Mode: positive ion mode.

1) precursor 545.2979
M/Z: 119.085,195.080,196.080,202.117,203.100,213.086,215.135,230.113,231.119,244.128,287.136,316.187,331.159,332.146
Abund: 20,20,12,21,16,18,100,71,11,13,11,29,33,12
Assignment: Likely formula C23H40N6O9 ([M+H]+, ion C23H41N6O9+). Likely class: Carboxylic acids and derivatives. A better scan would help confirm this. Confidence 0.89. tR 104 s.
Peaks:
119.085 = C9H11+
195.080 = C14H11O+
202.117 = C8H16N3O3+
230.113 = C9H16N3O4+
244.128 = C10H18N3O4+
332.146 = C13H22N3O7+
Chance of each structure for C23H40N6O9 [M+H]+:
CC(C)C(NC(=O)C1CCCN1C(=O)C(NC(=O)C(CCC(N)=O)NC(=O)C(N)C(C)O)C(C)O)C(=O)O (in silico): 0.18
other: 0.82

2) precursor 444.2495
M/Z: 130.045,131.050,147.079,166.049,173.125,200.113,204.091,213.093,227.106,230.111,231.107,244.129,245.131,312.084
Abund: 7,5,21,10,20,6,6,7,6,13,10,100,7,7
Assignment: Likely formula C19H33N5O7 ([M+H]+, ion C19H34N5O7+). A better scan would help confirm this. Confidence 0.87. tR 115 s.
Peaks:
131.050 = C9H7O+
166.049 = C8H8NO3+
200.113 = C7H14N5O2+
213.093 = C14H13O2+
227.106 = C15H15O2+
231.107 = C8H15N4O4+
244.129 = C10H18N3O4+
Chance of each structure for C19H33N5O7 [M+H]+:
CC(C)C(NC(=O)C(N)C(C)O)C(=O)N1CCCC1C(=O)NC(CCC(N)=O)C(=O)O (in silico): 0.06
CCC(C)C(NC(=O)C(N)CO)C(=O)N1CCCC1C(=O)NC(CCC(N)=O)C(=O)O (in silico): 0.04
other: 0.90

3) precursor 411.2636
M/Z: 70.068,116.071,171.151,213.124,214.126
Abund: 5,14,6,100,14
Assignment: Likely CC(C)C(N)C(=O)NC(C(=O)N1CCCC1C(=O)N1CCCC1C(=O)O)C(C)C or a close isomer (C20H34N4O5, [M+H]+). Likely class: Polypeptides. Confidence 0.77. tR 115 s.
Peaks:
116.071 = C5H10NO2+
171.151 = C9H19N2O+
213.124 = C10H17N2O3+
Chance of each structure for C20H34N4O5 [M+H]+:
CC(C)C(N)C(=O)NC(C(=O)N1CCCC1C(=O)N1CCCC1C(=O)O)C(C)C: 0.77
other: 0.23

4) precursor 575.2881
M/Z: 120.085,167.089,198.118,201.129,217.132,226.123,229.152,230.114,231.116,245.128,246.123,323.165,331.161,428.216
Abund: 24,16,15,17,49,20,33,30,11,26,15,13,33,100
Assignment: Likely NC(=O)CCC(NC(=O)C1CCCN1C(=O)C1CCCN1C(=O)C(N)Cc1ccccc1)C(=O)NC(CO)C(=O)O or a close isomer (C27H38N6O8, [M+H]+). A better scan would help confirm this. Confidence 0.71. tR 122 s.
Peaks:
201.129 = C14H17O+
217.132 = C13H17N2O+
226.123 = C15H16NO+
230.114 = C9H16N3O4+
245.128 = C14H17N2O2+
246.123 = C13H16N3O2+
331.161 = C13H23N4O6+
Chance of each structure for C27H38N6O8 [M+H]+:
NC(=O)CCC(NC(=O)C1CCCN1C(=O)C1CCCN1C(=O)C(N)Cc1ccccc1)C(=O)NC(CO)C(=O)O: 0.71
other: 0.29

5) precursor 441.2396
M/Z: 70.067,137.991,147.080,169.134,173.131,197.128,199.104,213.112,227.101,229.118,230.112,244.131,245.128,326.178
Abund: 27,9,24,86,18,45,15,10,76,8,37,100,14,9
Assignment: Tentative composition C20H33N4O7+. A better scan would help confirm this. Confidence 0.67. tR 112 s.
Peaks:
147.080 = C10H11O+
169.134 = C9H17N2O+
173.131 = C13H17+
197.128 = C10H17N2O2+
199.104 = C4H15N4O5+
227.101 = C10H15N2O4+
229.118 = C10H17N2O4+
230.112 = C9H16N3O4+
245.128 = C14H17N2O2+

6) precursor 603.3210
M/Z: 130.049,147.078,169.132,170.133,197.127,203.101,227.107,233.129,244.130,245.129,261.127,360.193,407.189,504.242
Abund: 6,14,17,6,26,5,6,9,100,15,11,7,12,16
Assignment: Likely CC(C)C(N)C(=O)N1CCCC1C(=O)NC(Cc1ccc(O)cc1)C(=O)N1CCCC1C(=O)NC(CCC(N)=O)C(=O)O or a close isomer (C29H42N6O8, [M+H]+). Likely class: Polypeptides. Confidence 0.76. tR 124 s.
Peaks:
130.049 = C5H8NO3+
147.078 = C5H11N2O3+
169.132 = C9H17N2O+
227.107 = C15H15O2+
233.129 = C13H17N2O2+
244.130 = C10H18N3O4+
245.129 = C14H17N2O2+
504.242 = C24H34N5O7+
Chance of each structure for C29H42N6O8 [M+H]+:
CC(C)C(N)C(=O)N1CCCC1C(=O)NC(Cc1ccc(O)cc1)C(=O)N1CCCC1C(=O)NC(CCC(N)=O)C(=O)O: 0.76
other: 0.24

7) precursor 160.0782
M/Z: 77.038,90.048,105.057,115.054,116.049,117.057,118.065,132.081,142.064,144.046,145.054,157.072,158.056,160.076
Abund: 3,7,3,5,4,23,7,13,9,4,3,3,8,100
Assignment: Likely formula C10H9NO ([M+H]+, ion C10H10NO+). Confidence 0.84. tR 122 s.
Peaks:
77.038 = C6H5+
115.054 = C9H7+
116.049 = C8H6N+
118.065 = C8H8N+
132.081 = C9H10N+
142.064 = C10H8N+
144.046 = C9H6NO+
160.076 = C10H10NO+ precursor
Chance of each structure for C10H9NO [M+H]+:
1-methyl-2-quinolinone, Cn1c(=O)ccc2ccccc21: 0.10
other: 0.90

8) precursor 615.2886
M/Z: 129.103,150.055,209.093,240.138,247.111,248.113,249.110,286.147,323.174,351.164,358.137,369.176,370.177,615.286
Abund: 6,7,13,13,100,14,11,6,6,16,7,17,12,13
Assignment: Likely formula C26H42N6O9S ([M+H]+, ion C26H43N6O9S+). Confidence 0.88. tR 117 s.
Peaks:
129.103 = C6H13N2O+
150.055 = C8H8NO2+
615.286 = C26H43N6O9S+ precursor
Chance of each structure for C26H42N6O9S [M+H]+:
CSCCC(NC(=O)C1CCCN1C(=O)C(CCC(=O)O)NC(=O)C(CCCCN)NC(=O)C1CCC(=O)N1)C(=O)O (in silico): 0.23
other: 0.77

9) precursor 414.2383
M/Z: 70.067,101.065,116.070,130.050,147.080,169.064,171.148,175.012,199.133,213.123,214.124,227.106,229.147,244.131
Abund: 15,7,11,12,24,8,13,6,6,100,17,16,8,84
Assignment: Tentative composition C18H32N5O6+. A better scan would help confirm this. Confidence 0.71. tR 113 s.
Peaks:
116.070 = C5H10NO2+
130.050 = C5H8NO3+
147.080 = C10H11O+
169.064 = C12H9O+
199.133 = C11H19O3+
213.123 = C10H17N2O3+
227.106 = C15H15O2+

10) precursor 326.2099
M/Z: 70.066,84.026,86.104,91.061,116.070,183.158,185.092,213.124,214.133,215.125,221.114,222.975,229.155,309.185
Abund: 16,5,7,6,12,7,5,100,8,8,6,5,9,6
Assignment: Tentative composition C16H28N3O4+. Confidence 0.58. tR 118 s.
Peaks:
70.066 = C4H8N+
116.070 = C5H10NO2+
185.092 = C8H13N2O3+
213.124 = C10H17N2O3+
214.133 = C13H16N3+
229.155 = C11H21N2O3+
Chance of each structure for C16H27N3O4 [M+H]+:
Ile-Pro-Pro, CCC(C)C(N)C(=O)N1CCCC1C(=O)N1CCCC1C(=O)O: 0.38
Leu-Pro-Pro, CC(C)CC(N)C(=O)N1CCCC1C(=O)N1CCCC1C(=O)O: 0.14
other: 0.48

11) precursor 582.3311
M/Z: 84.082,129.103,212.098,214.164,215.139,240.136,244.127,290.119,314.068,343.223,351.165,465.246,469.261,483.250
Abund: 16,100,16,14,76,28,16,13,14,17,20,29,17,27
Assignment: Likely formula C26H43N7O8 ([M+H]+, ion C26H44N7O8+). Likely class: Polypeptides. A better scan would help confirm this. Confidence 0.87. tR 102 s.
Peaks:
84.082 = C5H10N+
129.103 = C6H13N2O+
214.164 = C9H20N5O+
215.139 = C10H19N2O3+
483.250 = C22H35N4O8+
Chance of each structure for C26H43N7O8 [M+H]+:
CC(C)C(NC(=O)C1CCCN1C(=O)C(CCCCN)NC(=O)C(CCC(N)=O)NC(=O)C1CCC(=O)N1)C(=O)O (in silico): 0.14
other: 0.86

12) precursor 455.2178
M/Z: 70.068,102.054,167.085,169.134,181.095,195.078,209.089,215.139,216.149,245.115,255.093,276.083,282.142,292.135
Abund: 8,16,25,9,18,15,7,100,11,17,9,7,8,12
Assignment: Likely formula C20H30N4O8 ([M+H]+, ion C20H31N4O8+). A better scan would help confirm this. Confidence 0.79. tR 119 s.
Peaks:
102.054 = C4H8NO2+
167.085 = C13H11+
169.134 = C9H17N2O+
181.095 = C9H13N2O2+
209.089 = C5H13N4O5+
215.139 = C10H19N2O3+
216.149 = C13H18N3+
255.093 = C6H15N4O7+
276.083 = C9H14N3O7+
292.135 = C19H18NO2+
Chance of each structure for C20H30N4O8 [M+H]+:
CC(C)C(NC(=O)C1CCCN1C(=O)C(CCC(=O)O)NC(=O)C1CCC(=O)N1)C(=O)O (in silico): 0.13
other: 0.87

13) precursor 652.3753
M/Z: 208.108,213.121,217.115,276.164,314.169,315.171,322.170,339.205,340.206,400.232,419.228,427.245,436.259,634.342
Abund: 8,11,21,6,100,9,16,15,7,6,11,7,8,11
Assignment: Tentative composition C30H50N7O9+. A better scan would help confirm this. Confidence 0.59. tR 127 s.
Peaks:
208.108 = C10H14N3O2+
276.164 = C10H22N5O4+
322.170 = C11H24N5O6+

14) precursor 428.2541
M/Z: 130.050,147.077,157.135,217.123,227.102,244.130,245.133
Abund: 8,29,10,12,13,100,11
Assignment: Likely formula C19H33N5O6 ([M+H]+, ion C19H34N5O6+). Likely class: Polypeptides. A better scan would help confirm this. Confidence 0.84. tR 108 s.
Peaks:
130.050 = C5H8NO3+
147.077 = C5H11N2O3+
157.135 = C8H17N2O+
217.123 = C14H17O2+
227.102 = C10H15N2O4+
244.130 = C10H18N3O4+
Chance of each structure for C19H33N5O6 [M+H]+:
CCC(C)C(NC(=O)C(C)N)C(=O)N1CCCC1C(=O)NC(CCC(N)=O)C(=O)O (in silico): 0.11
CC(C)CC(NC(=O)C(C)N)C(=O)N1CCCC1C(=O)NC(CCC(N)=O)C(=O)O (in silico): 0.07
other: 0.82

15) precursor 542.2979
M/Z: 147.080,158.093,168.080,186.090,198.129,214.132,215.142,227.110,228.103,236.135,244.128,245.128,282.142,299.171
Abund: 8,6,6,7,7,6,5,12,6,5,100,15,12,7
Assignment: Likely formula C23H39N7O8 ([M+H]+, ion C23H40N7O8+). A better scan would help confirm this. Confidence 0.71. tR 118 s.
Peaks:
147.080 = C10H11O+
158.093 = C6H12N3O2+
168.080 = C12H10N+
186.090 = C12H12NO+
215.142 = C15H19O+
236.135 = C7H18N5O4+
245.128 = C14H17N2O2+

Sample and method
Species: Pseudomonas aeruginosa
MS platform: microTOF LC
Extract: ethyl acetate/methanol
Strain: PA14
Genotype: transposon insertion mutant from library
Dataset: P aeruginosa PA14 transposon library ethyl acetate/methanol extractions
